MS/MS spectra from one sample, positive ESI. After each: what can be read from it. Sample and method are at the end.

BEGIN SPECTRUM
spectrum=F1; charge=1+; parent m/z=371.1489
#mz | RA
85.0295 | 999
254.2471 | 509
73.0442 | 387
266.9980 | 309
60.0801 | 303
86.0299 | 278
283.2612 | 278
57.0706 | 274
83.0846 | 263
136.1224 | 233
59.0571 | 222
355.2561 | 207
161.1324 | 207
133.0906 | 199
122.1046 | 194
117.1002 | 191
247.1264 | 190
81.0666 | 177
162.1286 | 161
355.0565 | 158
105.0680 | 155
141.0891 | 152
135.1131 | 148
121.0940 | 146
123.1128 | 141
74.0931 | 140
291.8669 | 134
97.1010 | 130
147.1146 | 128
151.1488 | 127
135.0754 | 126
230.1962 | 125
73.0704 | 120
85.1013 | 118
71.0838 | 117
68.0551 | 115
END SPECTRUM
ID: Low-mass fragments fit 161.1324 C12H17+, 97.1010 C7H13+, 85.1013 C6H13+, 83.0846 C6H11+, 60.0801 C3H10N+, 57.0706 C4H9+. Formula: undetermined. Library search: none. tR 4.2 min.

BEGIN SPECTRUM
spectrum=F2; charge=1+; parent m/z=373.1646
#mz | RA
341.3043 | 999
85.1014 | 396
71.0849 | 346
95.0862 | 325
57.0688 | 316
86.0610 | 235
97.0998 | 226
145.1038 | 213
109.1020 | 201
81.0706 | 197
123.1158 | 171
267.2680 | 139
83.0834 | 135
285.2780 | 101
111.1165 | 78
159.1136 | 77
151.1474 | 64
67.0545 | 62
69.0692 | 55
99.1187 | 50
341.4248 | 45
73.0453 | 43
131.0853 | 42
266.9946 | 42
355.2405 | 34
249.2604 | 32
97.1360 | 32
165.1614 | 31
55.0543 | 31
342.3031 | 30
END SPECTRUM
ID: Best ion formula, uncertain: C19H26NaO6+. This spectrum alone may not be enough to confirm it. tR 4.2 min.

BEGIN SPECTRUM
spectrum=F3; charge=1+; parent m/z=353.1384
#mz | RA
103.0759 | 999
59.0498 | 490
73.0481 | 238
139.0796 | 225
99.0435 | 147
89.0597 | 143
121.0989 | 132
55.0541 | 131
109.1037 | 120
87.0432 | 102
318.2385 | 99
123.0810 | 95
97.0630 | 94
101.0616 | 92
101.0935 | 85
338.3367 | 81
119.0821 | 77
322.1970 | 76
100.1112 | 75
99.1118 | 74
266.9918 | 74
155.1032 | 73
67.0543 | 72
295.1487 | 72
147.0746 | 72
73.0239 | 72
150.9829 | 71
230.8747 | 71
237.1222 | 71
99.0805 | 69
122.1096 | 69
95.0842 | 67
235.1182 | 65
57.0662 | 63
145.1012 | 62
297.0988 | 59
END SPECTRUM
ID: Low-mass fragments fit 145.1012 C11H13+, 123.0810 C8H11O+, 103.0759 C5H11O2+, 100.1112 C6H14N+, 99.0805 C6H11O+, 89.0597 C4H9O2+, 87.0432 C4H7O2+, 67.0543 C5H7+, 59.0498 C3H7O+, 55.0541 C4H7+. Formula: undetermined. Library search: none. tR 4.2 min.

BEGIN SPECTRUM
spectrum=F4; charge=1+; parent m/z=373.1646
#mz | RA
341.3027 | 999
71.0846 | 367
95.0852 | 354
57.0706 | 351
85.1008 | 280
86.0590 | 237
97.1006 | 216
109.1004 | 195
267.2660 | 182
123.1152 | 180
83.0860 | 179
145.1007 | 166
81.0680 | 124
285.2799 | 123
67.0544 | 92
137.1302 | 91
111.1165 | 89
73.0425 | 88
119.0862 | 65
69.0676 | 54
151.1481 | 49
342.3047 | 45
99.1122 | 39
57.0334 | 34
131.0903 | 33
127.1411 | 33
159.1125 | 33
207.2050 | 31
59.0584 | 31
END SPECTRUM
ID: Low-mass fragments fit 145.1007 C11H13+, 111.1165 C8H15+, 109.1004 C8H13+, 97.1006 C7H13+, 95.0852 C7H11+, 86.0590 C4H8NO+, 85.1008 C6H13+, 83.0860 C6H11+, 71.0846 C5H11+, 67.0544 C5H7+, 57.0706 C4H9+. Formula: undetermined. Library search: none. tR 4.2 min.

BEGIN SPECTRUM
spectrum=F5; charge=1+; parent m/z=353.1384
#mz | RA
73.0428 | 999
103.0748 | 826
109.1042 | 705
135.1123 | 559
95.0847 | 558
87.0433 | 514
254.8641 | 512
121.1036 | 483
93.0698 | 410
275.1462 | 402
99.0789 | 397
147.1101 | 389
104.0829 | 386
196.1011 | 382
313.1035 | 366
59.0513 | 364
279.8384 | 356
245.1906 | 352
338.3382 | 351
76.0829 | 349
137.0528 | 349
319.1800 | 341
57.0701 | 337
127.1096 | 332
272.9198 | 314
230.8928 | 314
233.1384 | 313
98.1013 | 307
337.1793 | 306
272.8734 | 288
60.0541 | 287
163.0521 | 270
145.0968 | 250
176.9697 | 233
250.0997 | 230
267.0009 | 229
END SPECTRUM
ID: Low-mass fragments fit 145.0968 C6H13N2O2+, 135.1123 C5H15N2O2+, 95.0847 C7H11+, 93.0698 C7H9+, 87.0433 C4H7O2+, 57.0701 C4H9+. Formula: undetermined. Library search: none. tR 4.3 min.

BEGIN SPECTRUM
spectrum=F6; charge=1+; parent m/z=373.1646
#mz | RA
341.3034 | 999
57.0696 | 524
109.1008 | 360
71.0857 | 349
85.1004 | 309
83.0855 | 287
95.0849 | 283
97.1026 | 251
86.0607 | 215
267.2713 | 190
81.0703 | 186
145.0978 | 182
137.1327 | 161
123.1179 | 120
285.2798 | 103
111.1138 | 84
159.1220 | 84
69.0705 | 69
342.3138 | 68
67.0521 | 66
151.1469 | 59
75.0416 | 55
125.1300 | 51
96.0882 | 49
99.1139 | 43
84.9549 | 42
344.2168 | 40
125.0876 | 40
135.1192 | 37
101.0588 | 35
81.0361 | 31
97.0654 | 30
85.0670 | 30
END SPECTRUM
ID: Low-mass fragments fit 151.1469 C11H19+, 137.1327 C10H17+, 109.1008 C8H13+, 95.0849 C7H11+, 86.0607 C4H8NO+, 85.1004 C6H13+, 83.0855 C6H11+, 81.0703 C6H9+, 71.0857 C5H11+, 69.0705 C5H9+, 57.0696 C4H9+. Formula: undetermined. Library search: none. tR 4.3 min.

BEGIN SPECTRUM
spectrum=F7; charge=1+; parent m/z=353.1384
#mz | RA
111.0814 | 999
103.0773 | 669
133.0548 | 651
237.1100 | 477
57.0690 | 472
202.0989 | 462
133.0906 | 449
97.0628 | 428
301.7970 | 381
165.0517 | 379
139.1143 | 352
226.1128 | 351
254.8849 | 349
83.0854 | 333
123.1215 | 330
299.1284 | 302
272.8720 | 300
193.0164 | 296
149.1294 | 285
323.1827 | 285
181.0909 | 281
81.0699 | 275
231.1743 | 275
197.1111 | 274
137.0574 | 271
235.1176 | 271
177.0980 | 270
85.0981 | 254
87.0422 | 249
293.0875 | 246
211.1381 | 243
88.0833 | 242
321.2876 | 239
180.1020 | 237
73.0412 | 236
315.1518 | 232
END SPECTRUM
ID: Best ion formula, uncertain: C21H21O5+. Some main peaks are unassigned, so the spectrum may be mixed. tR 4.3 min.

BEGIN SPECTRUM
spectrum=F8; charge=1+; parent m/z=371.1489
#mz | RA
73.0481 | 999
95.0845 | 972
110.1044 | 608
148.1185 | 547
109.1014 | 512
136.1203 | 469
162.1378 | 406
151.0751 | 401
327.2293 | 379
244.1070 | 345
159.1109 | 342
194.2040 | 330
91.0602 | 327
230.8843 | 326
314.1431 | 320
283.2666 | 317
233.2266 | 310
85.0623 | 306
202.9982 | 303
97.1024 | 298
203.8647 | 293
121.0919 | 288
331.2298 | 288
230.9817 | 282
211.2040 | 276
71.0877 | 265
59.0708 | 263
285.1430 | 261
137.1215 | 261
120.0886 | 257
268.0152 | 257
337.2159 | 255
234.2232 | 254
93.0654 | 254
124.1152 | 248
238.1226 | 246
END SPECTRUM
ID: Low-mass fragments fit 109.1014 C8H13+, 95.0845 C7H11+. Formula: undetermined. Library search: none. tR 4.3 min.

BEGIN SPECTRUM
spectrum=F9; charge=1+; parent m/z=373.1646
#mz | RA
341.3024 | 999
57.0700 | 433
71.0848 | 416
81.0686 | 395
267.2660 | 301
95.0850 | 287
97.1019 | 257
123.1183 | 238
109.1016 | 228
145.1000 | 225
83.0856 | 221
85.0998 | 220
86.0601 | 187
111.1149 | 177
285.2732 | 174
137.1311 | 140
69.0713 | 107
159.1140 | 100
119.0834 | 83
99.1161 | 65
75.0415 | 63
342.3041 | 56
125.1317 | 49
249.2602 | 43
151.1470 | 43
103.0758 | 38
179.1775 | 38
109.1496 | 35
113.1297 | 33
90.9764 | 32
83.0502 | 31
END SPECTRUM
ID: Low-mass fragments fit 145.1000 C11H13+, 109.1016 C8H13+, 99.1161 C7H15+, 97.1019 C7H13+, 95.0850 C7H11+, 86.0601 C4H8NO+, 83.0856 C6H11+, 71.0848 C5H11+, 57.0700 C4H9+. Formula: undetermined. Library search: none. tR 4.4 min.

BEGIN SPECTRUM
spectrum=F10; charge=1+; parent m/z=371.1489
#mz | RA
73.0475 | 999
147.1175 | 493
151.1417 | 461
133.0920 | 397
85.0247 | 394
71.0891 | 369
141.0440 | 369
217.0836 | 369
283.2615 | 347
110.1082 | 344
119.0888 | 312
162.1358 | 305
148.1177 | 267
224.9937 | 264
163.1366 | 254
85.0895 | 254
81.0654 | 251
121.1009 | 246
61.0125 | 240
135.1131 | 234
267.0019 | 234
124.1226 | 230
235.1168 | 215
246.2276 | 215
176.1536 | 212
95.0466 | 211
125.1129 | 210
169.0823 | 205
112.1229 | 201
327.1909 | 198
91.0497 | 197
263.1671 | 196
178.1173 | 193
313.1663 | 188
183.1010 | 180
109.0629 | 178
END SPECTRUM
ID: Best ion formula, uncertain: C21H23O6+. This spectrum alone may not be enough to confirm it. Some main peaks are unassigned, so the spectrum may be mixed. tR 4.4 min.

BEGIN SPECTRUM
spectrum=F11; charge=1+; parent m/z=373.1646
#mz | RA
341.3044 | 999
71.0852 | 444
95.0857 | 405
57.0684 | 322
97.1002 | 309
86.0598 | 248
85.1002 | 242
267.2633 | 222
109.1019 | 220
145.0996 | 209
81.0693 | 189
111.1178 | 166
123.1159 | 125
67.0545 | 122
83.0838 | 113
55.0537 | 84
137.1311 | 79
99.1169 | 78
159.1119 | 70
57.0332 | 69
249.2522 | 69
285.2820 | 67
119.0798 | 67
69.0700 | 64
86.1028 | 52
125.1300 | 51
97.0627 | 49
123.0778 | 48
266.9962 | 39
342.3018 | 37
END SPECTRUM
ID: Low-mass fragments fit 123.1159 C9H15+, 109.1019 C8H13+, 99.1169 C7H15+, 97.1002 C7H13+, 95.0857 C7H11+, 86.0598 C4H8NO+, 85.1002 C6H13+, 81.0693 C6H9+, 71.0852 C5H11+, 69.0700 C5H9+, 67.0545 C5H7+, 57.0332 C3H5O+, 55.0537 C4H7+. Formula: undetermined. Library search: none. tR 4.5 min.

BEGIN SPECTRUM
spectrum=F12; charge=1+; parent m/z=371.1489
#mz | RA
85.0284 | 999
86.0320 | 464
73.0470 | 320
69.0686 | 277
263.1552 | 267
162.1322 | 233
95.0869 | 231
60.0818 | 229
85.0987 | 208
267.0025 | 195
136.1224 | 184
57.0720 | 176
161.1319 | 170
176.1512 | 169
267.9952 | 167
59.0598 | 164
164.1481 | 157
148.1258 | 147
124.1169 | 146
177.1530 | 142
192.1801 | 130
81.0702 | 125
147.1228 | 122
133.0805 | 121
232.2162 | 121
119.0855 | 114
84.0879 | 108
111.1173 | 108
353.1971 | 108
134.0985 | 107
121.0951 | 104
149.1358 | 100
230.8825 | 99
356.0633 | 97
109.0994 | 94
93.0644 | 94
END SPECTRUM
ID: Low-mass fragments fit 161.1319 C12H17+, 147.1228 C5H15N4O+, 119.0855 C9H11+, 111.1173 C8H15+, 85.0284 C4H5O2+, 81.0702 C6H9+, 59.0598 C2H7N2+. Often a marker: 85.0284 (the acylcarnitine marker); isomers are possible. Formula: undetermined. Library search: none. tR 4.5 min.

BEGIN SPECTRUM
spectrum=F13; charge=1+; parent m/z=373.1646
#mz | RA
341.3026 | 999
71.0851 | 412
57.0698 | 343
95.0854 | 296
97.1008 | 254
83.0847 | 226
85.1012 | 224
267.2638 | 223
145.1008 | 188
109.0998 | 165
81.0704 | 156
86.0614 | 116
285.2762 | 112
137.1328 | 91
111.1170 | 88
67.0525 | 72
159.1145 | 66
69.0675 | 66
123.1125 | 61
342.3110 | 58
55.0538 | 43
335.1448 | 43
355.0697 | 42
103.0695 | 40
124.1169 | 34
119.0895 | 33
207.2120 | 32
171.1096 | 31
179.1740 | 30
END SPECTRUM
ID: Low-mass fragments fit 145.1008 C11H13+, 137.1328 C10H17+, 111.1170 C8H15+, 97.1008 C7H13+, 95.0854 C7H11+, 85.1012 C6H13+, 83.0847 C6H11+, 81.0704 C6H9+, 71.0851 C5H11+, 57.0698 C4H9+. Formula: undetermined. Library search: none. tR 4.5 min.

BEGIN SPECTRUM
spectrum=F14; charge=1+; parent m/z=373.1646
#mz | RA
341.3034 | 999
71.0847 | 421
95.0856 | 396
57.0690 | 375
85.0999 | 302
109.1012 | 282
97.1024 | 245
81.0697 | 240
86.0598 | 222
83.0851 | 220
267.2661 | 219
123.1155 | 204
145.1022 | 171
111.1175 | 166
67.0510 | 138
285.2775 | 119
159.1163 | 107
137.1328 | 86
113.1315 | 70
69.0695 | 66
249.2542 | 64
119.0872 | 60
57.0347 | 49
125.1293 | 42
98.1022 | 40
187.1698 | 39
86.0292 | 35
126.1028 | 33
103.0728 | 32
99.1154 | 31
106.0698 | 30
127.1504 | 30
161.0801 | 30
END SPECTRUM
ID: Low-mass fragments fit 159.1163 C12H15+, 137.1328 C10H17+, 113.1315 C8H17+, 111.1175 C8H15+, 109.1012 C8H13+, 95.0856 C7H11+, 86.0598 C4H8NO+, 83.0851 C6H11+, 81.0697 C6H9+, 71.0847 C5H11+, 69.0695 C5H9+, 57.0690 C4H9+. Formula: undetermined. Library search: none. tR 4.6 min.

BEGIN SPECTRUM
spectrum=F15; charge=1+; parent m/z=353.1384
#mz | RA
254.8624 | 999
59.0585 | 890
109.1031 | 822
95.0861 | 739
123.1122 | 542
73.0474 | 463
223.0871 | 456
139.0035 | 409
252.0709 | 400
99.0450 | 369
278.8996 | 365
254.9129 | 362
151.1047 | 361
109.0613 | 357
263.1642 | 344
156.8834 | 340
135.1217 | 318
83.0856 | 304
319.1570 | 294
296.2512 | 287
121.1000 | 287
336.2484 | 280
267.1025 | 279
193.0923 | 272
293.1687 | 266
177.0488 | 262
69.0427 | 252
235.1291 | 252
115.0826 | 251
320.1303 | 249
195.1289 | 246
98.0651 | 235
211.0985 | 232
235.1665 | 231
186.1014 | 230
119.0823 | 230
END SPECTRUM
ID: Low-mass fragments fit 121.1000 C9H13+, 95.0861 C7H11+, 83.0856 C6H11+. Formula: undetermined. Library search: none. tR 4.6 min.

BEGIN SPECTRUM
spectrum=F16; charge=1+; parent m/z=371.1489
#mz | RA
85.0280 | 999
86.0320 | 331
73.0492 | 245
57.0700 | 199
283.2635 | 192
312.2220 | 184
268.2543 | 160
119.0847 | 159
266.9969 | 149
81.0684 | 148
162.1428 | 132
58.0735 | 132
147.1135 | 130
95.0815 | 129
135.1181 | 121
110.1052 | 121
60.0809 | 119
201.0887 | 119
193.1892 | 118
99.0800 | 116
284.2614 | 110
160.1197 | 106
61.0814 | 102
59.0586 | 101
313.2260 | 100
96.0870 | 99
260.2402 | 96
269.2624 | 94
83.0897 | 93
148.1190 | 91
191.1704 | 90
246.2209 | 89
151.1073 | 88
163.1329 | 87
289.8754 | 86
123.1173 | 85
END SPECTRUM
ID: Low-mass fragments fit 163.1329 C8H19O3+, 151.1073 C5H15N2O3+, 123.1173 C9H15+, 119.0847 C9H11+, 85.0280 C4H5O2+, 60.0809 C3H10N+, 57.0700 C4H9+. Often a marker: 85.0280 (the acylcarnitine marker); isomers are possible. Formula: undetermined. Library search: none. tR 4.6 min.

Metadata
Source: Homo sapiens
Mass spectrometer: 6520 Quadrupole Time-of-Flight LC/MS
Preparation in this study: Curcumin incubated with human liver microsomes in vitro; analysed by LC-QTOF MS on an Agilent 6520.
Study design: In vitro metabolism of curcumin by human liver microsomes, analysed by LC-MS to detect curcumin metabolites.
Setting: in vitro incubation
Material: human liver microsomes
Treatment: curcumin
Project: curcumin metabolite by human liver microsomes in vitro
